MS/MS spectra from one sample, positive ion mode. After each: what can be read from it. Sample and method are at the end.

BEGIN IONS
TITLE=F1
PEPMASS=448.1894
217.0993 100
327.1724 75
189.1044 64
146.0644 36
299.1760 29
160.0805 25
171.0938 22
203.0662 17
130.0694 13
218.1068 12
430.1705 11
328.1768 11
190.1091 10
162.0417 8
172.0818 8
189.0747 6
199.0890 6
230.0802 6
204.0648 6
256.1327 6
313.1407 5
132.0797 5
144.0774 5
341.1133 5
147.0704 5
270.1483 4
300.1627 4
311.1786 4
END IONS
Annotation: Ion formula probably C22H30N3O5S+. Elutes at 3.5 min.
Peak formulas, by exact mass: 130.0694: C6H12NS+ | 132.0797: C9H10N+ | 144.0774: C5H10N3O2+ | 171.0938: C8H15N2S+ | 189.0747: C8H13O5+ | 189.1044: C8H17N2OS+ | 199.0890: C9H15N2OS+ | 203.0662: C7H11N2O5+ | 204.0648: C11H10NO3+ | 299.1760: C18H23N2O2+ | 300.1627: C15H26NO3S+ | 311.1786: C16H27N2O2S+ | 327.1724: C16H27N2O3S+ | 341.1133: C18H17N2O5+

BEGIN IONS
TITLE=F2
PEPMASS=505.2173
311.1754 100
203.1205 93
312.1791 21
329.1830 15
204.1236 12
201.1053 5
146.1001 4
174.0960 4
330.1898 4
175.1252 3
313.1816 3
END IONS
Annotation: Ion formula probably C25H33N2O9+. Elutes at 3.5 min.

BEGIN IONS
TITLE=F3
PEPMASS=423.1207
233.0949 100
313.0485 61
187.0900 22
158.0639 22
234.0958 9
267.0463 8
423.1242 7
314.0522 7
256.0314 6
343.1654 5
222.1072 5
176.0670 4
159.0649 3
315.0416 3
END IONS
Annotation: Formula candidates: C19H23N2O7S+ 0.23. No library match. Elutes at 3.3 min.

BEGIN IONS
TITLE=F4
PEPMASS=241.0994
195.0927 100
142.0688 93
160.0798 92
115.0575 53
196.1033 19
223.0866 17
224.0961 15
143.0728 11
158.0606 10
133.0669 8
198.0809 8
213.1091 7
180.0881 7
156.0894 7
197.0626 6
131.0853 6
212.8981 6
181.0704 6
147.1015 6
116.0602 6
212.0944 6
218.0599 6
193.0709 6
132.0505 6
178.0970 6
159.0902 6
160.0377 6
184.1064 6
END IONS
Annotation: Mass differences fit CH2O2 to 195.0927. Fragments with one fitting formula: 131.0853 C10H11+. Formula: undetermined. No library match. Elutes at 3.0 min.

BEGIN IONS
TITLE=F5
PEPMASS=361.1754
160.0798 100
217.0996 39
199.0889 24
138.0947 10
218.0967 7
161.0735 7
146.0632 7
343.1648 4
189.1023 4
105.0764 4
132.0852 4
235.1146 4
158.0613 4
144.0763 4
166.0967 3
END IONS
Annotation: Ion C19H25N2O5+, likely [M+H]+ of C19H24N2O5; structure open. Some main peaks are unassigned, so the spectrum may be mixed. Elutes at 2.9 min.

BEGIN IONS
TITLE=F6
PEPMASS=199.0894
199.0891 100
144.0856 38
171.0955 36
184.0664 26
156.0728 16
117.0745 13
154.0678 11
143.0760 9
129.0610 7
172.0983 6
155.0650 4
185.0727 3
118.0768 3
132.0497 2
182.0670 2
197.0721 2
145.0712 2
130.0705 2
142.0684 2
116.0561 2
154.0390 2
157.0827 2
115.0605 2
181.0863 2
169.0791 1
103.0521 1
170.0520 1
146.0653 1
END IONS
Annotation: Mass differences fit CO to 171.0955, CH3NO to 154.0678. Formula: undetermined. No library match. Elutes at 3.5 min.

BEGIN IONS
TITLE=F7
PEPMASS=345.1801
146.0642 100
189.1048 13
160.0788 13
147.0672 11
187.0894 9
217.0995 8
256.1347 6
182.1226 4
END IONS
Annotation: Ion C19H25N2O4+, likely [M+H]+ of C19H24N2O4; structure open. Some main peaks are unassigned, so the spectrum may be mixed. Elutes at 3.7 min.

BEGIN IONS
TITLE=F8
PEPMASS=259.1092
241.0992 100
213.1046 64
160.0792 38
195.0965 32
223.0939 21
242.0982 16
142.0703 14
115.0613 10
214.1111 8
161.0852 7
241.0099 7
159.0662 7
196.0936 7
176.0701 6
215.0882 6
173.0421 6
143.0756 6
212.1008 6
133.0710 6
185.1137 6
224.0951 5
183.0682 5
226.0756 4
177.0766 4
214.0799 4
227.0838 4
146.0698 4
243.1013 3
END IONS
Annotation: Mass differences fit H2O to 241.0992, CH2O2 to 213.1046. Formula candidates: C11H19N2O3S+ 0.32. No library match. Elutes at 3.1 min.

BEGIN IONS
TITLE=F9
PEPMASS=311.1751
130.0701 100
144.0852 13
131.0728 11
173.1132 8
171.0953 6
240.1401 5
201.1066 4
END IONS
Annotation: Ion formula probably C19H23N2O2+. Possibly formed in the source. Some main peaks are unassigned, so the spectrum may be mixed. Elutes at 3.8 min.

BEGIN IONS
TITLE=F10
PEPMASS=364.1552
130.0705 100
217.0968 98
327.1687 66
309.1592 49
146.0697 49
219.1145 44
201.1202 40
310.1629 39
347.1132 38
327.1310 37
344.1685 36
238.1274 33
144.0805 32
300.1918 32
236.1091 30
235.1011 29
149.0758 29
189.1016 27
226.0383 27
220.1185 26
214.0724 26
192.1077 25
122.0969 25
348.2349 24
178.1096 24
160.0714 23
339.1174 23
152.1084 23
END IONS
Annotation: Fragments with one fitting formula: 144.0805 C10H10N+, 122.0969 C8H12N+. Formula: undetermined. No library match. Elutes at 3.2 min.

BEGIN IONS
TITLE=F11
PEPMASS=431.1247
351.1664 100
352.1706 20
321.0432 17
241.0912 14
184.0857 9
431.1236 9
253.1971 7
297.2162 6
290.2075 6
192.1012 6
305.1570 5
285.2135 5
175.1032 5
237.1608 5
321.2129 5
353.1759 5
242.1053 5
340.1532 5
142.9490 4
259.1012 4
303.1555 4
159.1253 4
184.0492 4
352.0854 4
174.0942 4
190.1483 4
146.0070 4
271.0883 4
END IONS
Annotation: Ion C19H24N2NaO6S+, likely [M+Na]+ of C19H24N2O6S; structure open. Another ion of the same compound would help confirm this. Elutes at 3.9 min.
Peak formulas, by exact mass: 192.1012: C11H14NO2+ | 259.1012: C12H19O4S+ | 321.0432: C15H13O6S+ | 340.1532: C18H23NNaO4+ loss of CHNO2S | 351.1664: C19H24N2NaO3+ loss of SO3 | 352.0854: C16H18NO6S+ loss of C3H6NNa | 431.1236: precursor

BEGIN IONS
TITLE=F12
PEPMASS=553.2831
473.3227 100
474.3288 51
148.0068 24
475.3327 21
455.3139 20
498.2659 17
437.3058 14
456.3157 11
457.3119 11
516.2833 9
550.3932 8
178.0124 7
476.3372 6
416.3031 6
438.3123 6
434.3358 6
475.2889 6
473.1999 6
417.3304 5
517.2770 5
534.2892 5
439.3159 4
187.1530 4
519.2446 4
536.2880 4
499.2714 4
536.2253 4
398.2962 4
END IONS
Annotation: Ion formula probably C29H45O8S+. This scan alone may not settle the call. Elutes at 4.5 min.
Peak formulas, by exact mass: 437.3058: C26H45O3S+ | 455.3139: C29H43O4+ loss of H2O4S | 473.1999: C26H33O6S+ loss of C3H12O2 | 473.3227: C29H45O5+ loss of SO3 | 475.2889: C28H43O4S+ loss of CH2O4 | 498.2659: C26H42O7S+• | 517.2770: C29H41O8+ loss of H4S

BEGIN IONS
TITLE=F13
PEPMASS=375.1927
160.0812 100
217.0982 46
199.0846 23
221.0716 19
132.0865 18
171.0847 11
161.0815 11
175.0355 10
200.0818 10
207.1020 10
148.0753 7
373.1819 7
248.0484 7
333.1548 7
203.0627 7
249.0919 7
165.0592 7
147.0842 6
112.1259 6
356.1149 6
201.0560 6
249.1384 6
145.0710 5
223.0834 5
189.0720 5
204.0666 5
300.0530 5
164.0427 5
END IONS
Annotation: Ion formula probably C20H27N2O5+. This scan alone may not settle the call. Some main peaks are unassigned, so the spectrum may be mixed. Elutes at 3.6 min.

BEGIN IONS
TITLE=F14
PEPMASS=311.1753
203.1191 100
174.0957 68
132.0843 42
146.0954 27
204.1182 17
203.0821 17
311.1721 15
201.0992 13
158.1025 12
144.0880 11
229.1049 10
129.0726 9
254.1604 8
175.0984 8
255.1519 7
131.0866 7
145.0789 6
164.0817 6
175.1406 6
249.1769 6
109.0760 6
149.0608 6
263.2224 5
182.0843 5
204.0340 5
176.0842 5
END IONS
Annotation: Ion C19H23N2O2+, likely [M+H]+ of C19H22N2O2; structure open. Elutes at 3.5 min.

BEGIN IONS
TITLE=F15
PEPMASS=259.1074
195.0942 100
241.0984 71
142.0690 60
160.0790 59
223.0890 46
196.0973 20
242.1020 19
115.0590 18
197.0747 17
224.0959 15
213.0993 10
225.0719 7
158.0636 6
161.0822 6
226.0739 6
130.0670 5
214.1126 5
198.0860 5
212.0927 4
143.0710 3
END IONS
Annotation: Ion formula probably C14H15N2O3+. The call may need more than this one scan. Some main peaks are unassigned, so the spectrum may be mixed. Elutes at 2.7 min.

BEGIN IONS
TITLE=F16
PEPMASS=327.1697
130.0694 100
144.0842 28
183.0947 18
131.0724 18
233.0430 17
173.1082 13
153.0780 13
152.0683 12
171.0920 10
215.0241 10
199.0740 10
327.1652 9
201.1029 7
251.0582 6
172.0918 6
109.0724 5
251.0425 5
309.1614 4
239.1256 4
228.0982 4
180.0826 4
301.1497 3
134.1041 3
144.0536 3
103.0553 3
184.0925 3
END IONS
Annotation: Ion formula probably C19H23N2O3+. Some main peaks are unassigned, so the spectrum may be mixed. Elutes at 2.9 min.

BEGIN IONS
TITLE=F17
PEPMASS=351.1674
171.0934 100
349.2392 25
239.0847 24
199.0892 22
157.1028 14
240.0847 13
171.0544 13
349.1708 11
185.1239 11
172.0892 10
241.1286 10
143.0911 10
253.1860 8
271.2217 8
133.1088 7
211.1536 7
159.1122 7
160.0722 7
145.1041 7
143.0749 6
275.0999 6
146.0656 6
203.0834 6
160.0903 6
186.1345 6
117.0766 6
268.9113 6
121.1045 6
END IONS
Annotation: Ion formula probably C19H24N2NaO3+. Another ion of the same compound would help confirm this. Some main peaks are unassigned, so the spectrum may be mixed. Elutes at 3.6 min.

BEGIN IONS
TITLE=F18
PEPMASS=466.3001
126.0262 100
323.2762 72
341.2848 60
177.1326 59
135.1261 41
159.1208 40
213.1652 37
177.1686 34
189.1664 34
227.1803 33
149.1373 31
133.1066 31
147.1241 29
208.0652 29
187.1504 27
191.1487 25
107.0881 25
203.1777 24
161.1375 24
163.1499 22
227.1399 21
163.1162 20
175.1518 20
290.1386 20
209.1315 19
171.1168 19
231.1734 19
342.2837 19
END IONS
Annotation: Fragments with one fitting formula: 171.1168 C13H15+, 147.1241 C5H15N4O+. Formula: undetermined. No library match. Elutes at 4.5 min.

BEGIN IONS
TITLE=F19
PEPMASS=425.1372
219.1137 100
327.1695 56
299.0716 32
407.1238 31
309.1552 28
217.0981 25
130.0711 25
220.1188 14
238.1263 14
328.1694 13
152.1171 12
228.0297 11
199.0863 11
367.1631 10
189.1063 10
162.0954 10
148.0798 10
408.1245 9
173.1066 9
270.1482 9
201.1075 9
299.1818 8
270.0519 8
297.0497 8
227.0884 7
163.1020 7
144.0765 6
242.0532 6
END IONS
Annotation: Ion formula probably C19H25N2O7S+. Elutes at 2.9 min.
Possible structures for C19H24N2O7S [M+H]+ (probability): 0.13 O=C(C1CCC(OS(=O)(=O)O)CC1)N1CC(=O)N2CC(O)c3ccccc3C2C1 (in silico) | 0.87 not listed
Peak formulas, by exact mass: 148.0798: C6H14NOS+ | 162.0954: C7H16NOS+ | 173.1066: C11H13N2+ | 189.1063: C8H17N2OS+ | 199.0863: C12H11N2O+ | 217.0981: C12H13N2O2+ | 219.1137: C12H15N2O2+ | 238.1263: C13H20NOS+ | 270.1482: C17H20NO2+ | 299.0716: C17H15O3S+ | 309.1552: C16H23NO5+• | 327.1695: C19H23N2O3+ loss of H2O4S | 367.1631: C18H25NO7+• | 407.1238: C19H23N2O6S+ loss of H2O

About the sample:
Source given for the study: animalia
MS platform: maXis
Preparation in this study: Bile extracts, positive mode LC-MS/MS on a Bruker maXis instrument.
Material: bile
Method: positive mode LC-MS/MS, maXis
Data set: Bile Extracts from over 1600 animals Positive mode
